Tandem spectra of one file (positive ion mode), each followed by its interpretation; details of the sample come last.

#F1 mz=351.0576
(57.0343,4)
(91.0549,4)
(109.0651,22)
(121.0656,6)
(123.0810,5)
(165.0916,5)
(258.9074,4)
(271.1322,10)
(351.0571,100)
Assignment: Fragments with one fitting formula: 123.0810 C8H11O+, 121.0656 C8H9O+, 91.0549 C7H7+, 57.0343 C3H5O+. Often a marker: 91.0549 (benzyl or tropylium); isomers are possible. RT 3.1 min.

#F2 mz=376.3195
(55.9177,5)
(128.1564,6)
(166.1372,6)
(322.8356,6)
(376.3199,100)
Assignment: Ion formula C22H43NNaO2+; adduct and structure open. Another ion of the same compound would help confirm this. RT 10.0 min.

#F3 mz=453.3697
(52.0415,5)
(57.0073,5)
(69.0705,6) <C5H9+>
(80.0515,6)
(80.0547,9)
(80.0587,13)
(81.0703,6) <C6H9+>
(210.1857,100) <C13H24NO+>
(227.2123,27) <C13H27N2O+>
(418.3368,9)
Assignment: Tentative composition C26H49N2O4+. A better scan would help confirm this. (p = 0.83). RT 8.8 min.

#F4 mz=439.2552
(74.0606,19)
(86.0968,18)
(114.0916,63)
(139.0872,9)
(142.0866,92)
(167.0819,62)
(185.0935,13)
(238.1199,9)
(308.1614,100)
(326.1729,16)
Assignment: Fragments with one fitting formula: 139.0872 C7H11N2O+, 86.0968 C5H12N+, 74.0606 C3H8NO+. Often a marker: 86.0968 (leucine or isoleucine immonium); isomers are possible. Candidate ion formulas, none certain: C21H35N4O6+, score 0.11. RT 4.1 min.

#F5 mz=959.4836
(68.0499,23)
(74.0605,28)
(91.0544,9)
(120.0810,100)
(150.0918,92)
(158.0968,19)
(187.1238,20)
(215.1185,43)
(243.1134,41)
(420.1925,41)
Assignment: Fragments with one fitting formula: 158.0968 C11H12N+, 120.0810 C8H10N+, 91.0544 C7H7+, 74.0605 C3H8NO+, 68.0499 C4H6N+. Often a marker: 120.0810 (phenylalanine immonium); isomers are possible. RT 4.9 min.

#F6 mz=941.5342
(86.0967,71) <C5H12N+>
(114.0922,18) <C6H12NO+>
(142.0868,24) <C7H12NO2+>
(150.0917,100) <C9H12NO+>
(153.1398,21) <C9H17N2+>
(181.1339,61) <C10H17N2O+>
(209.1295,45) <C11H17N2O2+>
(308.1621,33)
(326.1701,32)
(386.2100,53)
Assignment: Tentative composition C47H73N8O12+. Class: Peptidomimetics. (p = 0.70). RT 4.9 min.

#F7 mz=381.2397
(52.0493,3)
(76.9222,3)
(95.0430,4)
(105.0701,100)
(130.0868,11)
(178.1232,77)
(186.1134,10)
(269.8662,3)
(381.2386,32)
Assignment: Candidate ion formulas, none certain: C20H33N2O5+, score 0.52. If right, neutral C20H32N2O5, [M+H]+. If C20H33N2O5+: fragments: 186.1134 C9H16NO3+, 178.1232 C11H16NO+, 130.0868 C6H12NO2+, 105.0701 C8H9+. RT 0.7 min.

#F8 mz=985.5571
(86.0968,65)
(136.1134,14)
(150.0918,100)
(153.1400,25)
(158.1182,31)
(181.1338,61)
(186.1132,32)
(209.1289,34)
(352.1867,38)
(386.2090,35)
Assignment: Fragments with one fitting formula: 158.1182 C8H16NO2+, 150.0918 C9H12NO+, 136.1134 C9H14N+, 86.0968 C5H12N+. Often a marker: 86.0968 (leucine or isoleucine immonium); isomers are possible. RT 4.7 min.

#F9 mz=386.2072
(68.0502,12) <C4H6N+>
(70.0656,3)
(86.0966,16) <C5H12N+>
(150.0918,100) <C9H12NO+>
(153.1391,9) <C9H17N2+>
(181.1340,28) <C10H17N2O+>
(209.1291,6) <C11H17N2O2+>
(245.3012,3)
(301.1070,3)
(321.8026,3)
Assignment: C21H28N3O4+; most likely C21H27N3O4 as [M+H]+. No structure assigned. Class: Carboxylic acids and derivatives. (p = 0.87). RT 4.1 min.

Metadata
Source: Cyanobacteria
MS platform: Q Exactive
Preparation in this study: Crude extract and SPE fractions of cyanobacterium; C18 Kinetex 100 x 2.1 mm 1.6 um column; Q Exactive positive mode data-dependent MS2 with varying top-N; 5 uL injection.
Method: Q Exactive positive, data-dependent top 19
Project: Cyanobacteria 2286 metabolomics on Q Exactive
